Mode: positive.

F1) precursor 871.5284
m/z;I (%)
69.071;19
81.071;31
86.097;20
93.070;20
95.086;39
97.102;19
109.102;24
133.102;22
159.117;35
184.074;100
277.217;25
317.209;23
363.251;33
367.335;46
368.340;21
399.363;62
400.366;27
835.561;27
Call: Fragments with one fitting formula: 159.117 C12H15+, 133.102 C10H13+, 109.102 C8H13+, 97.102 C7H13+, 95.086 C7H11+, 93.070 C7H9+, 86.097 C5H12N+, 81.071 C6H9+, 69.071 C5H9+. Formula: undetermined. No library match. Observed at 15.2 min.

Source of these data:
Source: Homo sapiens
MS platform: Q-Exactive
Preparation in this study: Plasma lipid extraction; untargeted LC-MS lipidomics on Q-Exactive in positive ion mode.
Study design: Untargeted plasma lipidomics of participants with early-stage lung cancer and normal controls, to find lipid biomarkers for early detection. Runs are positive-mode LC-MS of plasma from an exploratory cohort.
Method: positive mode LC-MS, Q-Exactive
Material: plasma
Clinical group: normal control
Data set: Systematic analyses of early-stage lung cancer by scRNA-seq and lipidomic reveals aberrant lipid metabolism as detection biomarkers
